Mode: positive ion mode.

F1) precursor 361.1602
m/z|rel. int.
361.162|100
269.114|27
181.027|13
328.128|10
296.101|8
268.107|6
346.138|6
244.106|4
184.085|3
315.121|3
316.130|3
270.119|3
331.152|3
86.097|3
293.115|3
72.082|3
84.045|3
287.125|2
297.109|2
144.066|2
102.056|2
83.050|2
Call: By mass alone: 144.066 C6H10NO3+, 102.056 C4H8NO2+, 86.097 C5H12N+, 84.045 C4H6NO+, 83.050 C5H7O+, 72.082 C4H10N+. No confident formula. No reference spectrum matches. It comes off at 2.3 min.

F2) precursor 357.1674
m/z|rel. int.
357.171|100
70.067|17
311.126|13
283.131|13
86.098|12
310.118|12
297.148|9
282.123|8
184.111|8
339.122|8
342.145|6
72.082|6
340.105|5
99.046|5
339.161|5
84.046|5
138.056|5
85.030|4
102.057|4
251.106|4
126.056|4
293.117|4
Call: Ion formula probably C16H25N2O7+. It comes off at 2.8 min.
Fragment ions: 70.067 = C4H8N+; 72.082 = C4H10N+; 84.046 = C4H6NO+; 85.030 = C4H5O2+; 86.098 = C5H12N+; 99.046 = C5H7O2+; 102.057 = C4H8NO2+; 126.056 = C6H8NO2+; 138.056 = C7H8NO2+; 282.123 = C13H18N2O5+•; 283.131 = C13H19N2O5+ (C3H6O2 lost); 297.148 = C14H21N2O5+ (C2H4O2 lost); 310.118 = C14H18N2O6+•; 311.126 = C14H19N2O6+ (C2H6O lost); 342.145 = C15H22N2O7+•; 357.171 = C16H25N2O7+ precursor

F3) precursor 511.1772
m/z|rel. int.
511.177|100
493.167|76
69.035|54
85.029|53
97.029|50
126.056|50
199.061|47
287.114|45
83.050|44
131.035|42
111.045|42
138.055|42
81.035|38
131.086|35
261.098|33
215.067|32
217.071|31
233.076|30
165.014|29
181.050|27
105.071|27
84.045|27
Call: By mass alone: 131.086 C10H11+, 126.056 C6H8NO2+, 111.045 C6H7O2+, 105.071 C8H9+, 97.029 C5H5O2+, 85.029 C4H5O2+, 84.045 C4H6NO+, 83.050 C5H7O+, 81.035 C5H5O+, 69.035 C4H5O+. Often a marker: 84.045 (glutamate or glutamine fragment); isomers are possible. No confident formula. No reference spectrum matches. It comes off at 2.5 min.

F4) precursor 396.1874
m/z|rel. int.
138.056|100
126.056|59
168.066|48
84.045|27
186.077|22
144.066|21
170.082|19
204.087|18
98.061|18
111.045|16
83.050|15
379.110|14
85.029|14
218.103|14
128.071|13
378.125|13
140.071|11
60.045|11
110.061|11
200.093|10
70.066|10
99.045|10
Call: Tentatively COC1OC(C)C(OC2OC(CO)C(O)C(OC)C2NC(C)=O)C(O)C1O or a related isomer (C16H29NO10, [M+H]+). It comes off at 2.5 min.
Fragment ions: 60.045 = C2H6NO+; 70.066 = C4H8N+; 83.050 = C5H7O+; 84.045 = C4H6NO+; 85.029 = C4H5O2+; 98.061 = C5H8NO+; 99.045 = C5H7O2+; 110.061 = C6H8NO+; 111.045 = C6H7O2+; 126.056 = C6H8NO2+; 128.071 = C6H10NO2+; 138.056 = C7H8NO2+; 140.071 = C7H10NO2+; 144.066 = C6H10NO3+; 168.066 = C8H10NO3+; 170.082 = C8H12NO3+; 200.093 = C9H14NO4+

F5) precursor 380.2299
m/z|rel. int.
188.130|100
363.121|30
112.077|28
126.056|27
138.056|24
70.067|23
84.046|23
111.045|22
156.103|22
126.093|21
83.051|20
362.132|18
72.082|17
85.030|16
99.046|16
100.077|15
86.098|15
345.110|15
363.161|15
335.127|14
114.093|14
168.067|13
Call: By mass alone: 168.067 C8H10NO3+, 156.103 C8H14NO2+, 138.056 C7H8NO2+, 126.093 C7H12NO+, 126.056 C6H8NO2+, 114.093 C6H12NO+, 112.077 C6H10NO+, 111.045 C6H7O2+, 100.077 C5H10NO+. Tentative formulas, best first: C17H34NO8+ 0.32. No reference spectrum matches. It comes off at 2.7 min.

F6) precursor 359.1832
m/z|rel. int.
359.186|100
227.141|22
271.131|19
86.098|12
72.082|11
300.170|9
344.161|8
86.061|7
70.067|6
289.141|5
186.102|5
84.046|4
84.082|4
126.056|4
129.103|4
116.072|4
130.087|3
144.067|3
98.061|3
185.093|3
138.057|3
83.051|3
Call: C16H27N2O7+; most likely C16H26N2O7 as [M+H]+. No structure assigned. It comes off at 2.7 min.
Fragment ions: 70.067 = C4H8N+; 72.082 = C4H10N+; 83.051 = C5H7O+; 84.046 = C4H6NO+; 84.082 = C5H10N+; 86.061 = C4H8NO+; 86.098 = C5H12N+; 98.061 = C5H8NO+; 116.072 = C5H10NO2+; 126.056 = C6H8NO2+; 129.103 = C6H13N2O+; 130.087 = C6H12NO2+; 138.057 = C7H8NO2+; 144.067 = C6H10NO3+; 185.093 = C8H13N2O3+; 227.141 = C11H19N2O3+; 271.131 = C12H19N2O5+ (C4H8O2 lost); 289.141 = C12H21N2O6+ (C4H6O lost); 300.170 = C14H24N2O5+•; 344.161 = C15H24N2O7+•; 359.186 = C16H27N2O7+ precursor

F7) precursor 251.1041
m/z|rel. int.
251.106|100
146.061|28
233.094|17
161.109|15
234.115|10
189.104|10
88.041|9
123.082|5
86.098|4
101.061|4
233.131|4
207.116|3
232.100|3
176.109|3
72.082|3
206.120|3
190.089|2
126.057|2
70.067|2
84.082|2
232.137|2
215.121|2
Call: C12H15N2O4+; most likely C12H14N2O4 as [M+H]+. No structure assigned. It comes off at 2.7 min.
Fragment ions: 72.082 = C4H10N+; 84.082 = C5H10N+; 88.041 = C3H6NO2+; 101.061 = C5H9O2+; 126.057 = C6H8NO2+; 146.061 = C9H8NO+; 161.109 = C10H13N2+ (C2H2O4 lost); 176.109 = C11H14NO+ (CHNO3 lost); 189.104 = C11H13N2O+ (CH2O3 lost); 190.089 = C11H12NO2+ (CH3NO2 lost); 233.094 = C12H13N2O3+ (H2O lost); 251.106 = C12H15N2O4+ precursor

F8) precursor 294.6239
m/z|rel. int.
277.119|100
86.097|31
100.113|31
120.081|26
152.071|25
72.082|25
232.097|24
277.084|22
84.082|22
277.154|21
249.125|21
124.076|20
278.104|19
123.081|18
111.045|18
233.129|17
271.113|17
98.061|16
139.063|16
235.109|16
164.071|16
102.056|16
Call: By mass alone: 86.097 C5H12N+, 84.082 C5H10N+, 72.082 C4H10N+. Often a marker: 86.097 (leucine or isoleucine immonium), 84.082 (lysine or pipecolate immonium); isomers are possible. No confident formula. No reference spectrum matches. It comes off at 2.6 min.

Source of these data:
Listed for the study as a whole: Synechococcus, environmental samples
MS platform: Q Exactive
Method: Pos mode, MS2
Title: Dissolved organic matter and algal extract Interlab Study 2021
Tags: Marine water, Phytoplankton
Repository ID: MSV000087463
